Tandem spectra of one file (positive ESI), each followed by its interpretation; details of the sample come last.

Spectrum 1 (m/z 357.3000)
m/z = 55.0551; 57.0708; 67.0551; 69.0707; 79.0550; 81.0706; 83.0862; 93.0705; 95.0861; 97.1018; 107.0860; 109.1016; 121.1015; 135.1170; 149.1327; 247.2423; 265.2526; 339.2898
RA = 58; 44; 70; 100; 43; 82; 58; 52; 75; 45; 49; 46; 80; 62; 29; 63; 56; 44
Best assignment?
Tentatively the lipid MG 18:1 (C21H40O4, [M+H]+). Energy setting: 27.5.
Annotated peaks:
- 339.2898 C21H39O3+
- 265.2526 C18H33O+
- 247.2423 C18H31+
- 149.1327 C11H17+
- 135.1170 C10H15+
- 121.1015 C9H13+
- 109.1016 C8H13+
- 107.0860 C8H11+
- 97.1018 C7H13+
- 95.0861 C7H11+
- 93.0705 C7H9+
- 83.0862 C6H11+
- 81.0706 C6H9+
- 79.0550 C6H7+
- 69.0707 C5H9+
- 67.0551 C5H7+
- 57.0708 C4H9+
- 55.0551 C4H7+

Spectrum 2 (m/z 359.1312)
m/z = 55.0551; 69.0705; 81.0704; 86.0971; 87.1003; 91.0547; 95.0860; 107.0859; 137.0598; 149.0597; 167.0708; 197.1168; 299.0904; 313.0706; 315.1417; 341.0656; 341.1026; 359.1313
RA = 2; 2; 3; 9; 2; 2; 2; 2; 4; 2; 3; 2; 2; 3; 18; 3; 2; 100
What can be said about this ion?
Neutral losses: CO2 to 315.1417. Fragments with one fitting formula: 167.0708 C9H11O3+, 107.0859 C8H11+, 95.0860 C7H11+, 91.0547 C7H7+, 81.0704 C6H9+. Energy setting: 27.5.

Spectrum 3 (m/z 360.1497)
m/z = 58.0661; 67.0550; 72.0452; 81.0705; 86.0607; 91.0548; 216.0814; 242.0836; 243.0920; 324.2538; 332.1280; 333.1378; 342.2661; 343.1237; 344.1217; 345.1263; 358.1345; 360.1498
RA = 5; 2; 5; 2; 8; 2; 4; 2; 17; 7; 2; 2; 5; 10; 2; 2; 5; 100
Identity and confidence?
Ion C25H18N3+, likely [M+H]+ of C25H17N3; structure open. Energy setting: 27.5.

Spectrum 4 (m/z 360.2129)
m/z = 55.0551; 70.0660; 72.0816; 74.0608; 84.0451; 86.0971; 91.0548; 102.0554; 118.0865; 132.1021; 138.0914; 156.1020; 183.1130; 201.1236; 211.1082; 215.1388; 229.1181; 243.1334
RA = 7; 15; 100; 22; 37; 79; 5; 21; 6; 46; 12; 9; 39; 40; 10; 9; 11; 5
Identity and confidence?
[M+H]+ of C16H29N3O6; a weak lead is Glu-Val-Leu, CC(C)CC(NC(=O)C(NC(=O)C(N)CCC(=O)O)C(C)C)C(=O)O or something close to it. Class: Polypeptides. Energy setting: 27.5.
Chance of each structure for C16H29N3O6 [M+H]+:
- Glu-Val-Ile, CCC(C)C(NC(=O)C(NC(=O)C(N)CCC(=O)O)C(C)C)C(=O)O: 0.30
- Glu-Val-Leu, CC(C)CC(NC(=O)C(NC(=O)C(N)CCC(=O)O)C(C)C)C(=O)O: 0.10
- not listed: 0.60
Annotated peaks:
- 243.1334 C11H19N2O4+
- 229.1181 C10H17N2O4+
- 215.1388 C10H19N2O3+
- 211.1082 C10H15N2O3+
- 201.1236 C9H17N2O3+
- 183.1130 C9H15N2O2+
- 156.1020 C8H14NO2+
- 138.0914 C8H12NO+
- 132.1021 C6H14NO2+
- 118.0865 C5H12NO2+
- 102.0554 C4H8NO2+
- 91.0548 C7H7+
- 86.0971 C5H12N+
- 84.0451 C4H6NO+
- 74.0608 C3H8NO+
- 72.0816 C4H10N+
- 70.0660 C4H8N+
- 55.0551 C4H7+

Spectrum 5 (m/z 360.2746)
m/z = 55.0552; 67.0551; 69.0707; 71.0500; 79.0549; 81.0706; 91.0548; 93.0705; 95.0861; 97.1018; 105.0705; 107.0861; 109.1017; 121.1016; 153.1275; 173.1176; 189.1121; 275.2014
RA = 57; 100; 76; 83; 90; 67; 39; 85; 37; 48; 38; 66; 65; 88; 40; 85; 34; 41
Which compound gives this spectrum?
Ion C19H38NO5+, likely [M+NH4]+ of C19H34O5; structure open. Energy setting: 27.5.
Annotated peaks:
- 275.2014 C18H27O2+
- 189.1121 C9H17O4+
- 173.1176 C9H17O3+
- 153.1275 C10H17O+
- 121.1016 C9H13+
- 109.1017 C8H13+
- 107.0861 C8H11+
- 105.0705 C8H9+
- 97.1018 C7H13+
- 95.0861 C7H11+
- 93.0705 C7H9+
- 91.0548 C7H7+
- 81.0706 C6H9+
- 79.0549 C6H7+
- 71.0500 C4H7O+
- 69.0707 C5H9+
- 67.0551 C5H7+
- 55.0552 C4H7+

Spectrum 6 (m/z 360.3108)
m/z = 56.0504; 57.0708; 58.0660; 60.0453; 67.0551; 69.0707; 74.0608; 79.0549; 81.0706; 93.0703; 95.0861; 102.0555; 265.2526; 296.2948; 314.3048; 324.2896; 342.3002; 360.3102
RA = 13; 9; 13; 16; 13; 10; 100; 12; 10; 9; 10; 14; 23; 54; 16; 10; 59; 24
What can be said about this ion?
Likely the lipid Cer 20:0;O3 (C20H41NO4, [M+H]+). Energy setting: 27.5.
Annotated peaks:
- 360.3102 C20H42NO4+ precursor
- 342.3002 C20H40NO3+
- 324.2896 C20H38NO2+
- 296.2948 C19H38NO+
- 265.2526 C18H33O+
- 102.0555 C4H8NO2+
- 95.0861 C7H11+
- 93.0703 C7H9+
- 81.0706 C6H9+
- 79.0549 C6H7+
- 74.0608 C3H8NO+
- 69.0707 C5H9+
- 67.0551 C5H7+
- 60.0453 C2H6NO+
- 58.0660 C3H8N+
- 57.0708 C4H9+
- 56.0504 C3H6N+

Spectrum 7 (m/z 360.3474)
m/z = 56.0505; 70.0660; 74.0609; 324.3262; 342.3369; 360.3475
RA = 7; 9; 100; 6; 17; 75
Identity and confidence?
Ion C21H46NO3+, likely [M+H]+ of C21H45NO3; structure open. Energy setting: 27.5.
Annotated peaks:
- 360.3475 C21H46NO3+ precursor
- 342.3369 C21H44NO2+
- 324.3262 C21H42NO+
- 74.0609 C3H8NO+
- 70.0660 C4H8N+
- 56.0505 C3H6N+

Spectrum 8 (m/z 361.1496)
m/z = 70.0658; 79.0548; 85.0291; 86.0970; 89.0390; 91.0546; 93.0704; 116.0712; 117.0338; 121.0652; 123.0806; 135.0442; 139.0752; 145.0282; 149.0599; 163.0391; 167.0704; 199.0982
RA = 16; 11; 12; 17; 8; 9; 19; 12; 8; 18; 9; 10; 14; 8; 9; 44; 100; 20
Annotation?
Fragments with one fitting formula: 123.0806 C8H11O+, 121.0652 C8H9O+, 116.0712 C5H10NO2+, 93.0704 C7H9+, 91.0546 C7H7+, 89.0390 C7H5+, 86.0970 C5H12N+, 79.0548 C6H7+. Energy setting: 27.5.

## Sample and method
Species named by the depositors: Phyllostachys edulis
Instrument: Q Exactive
Data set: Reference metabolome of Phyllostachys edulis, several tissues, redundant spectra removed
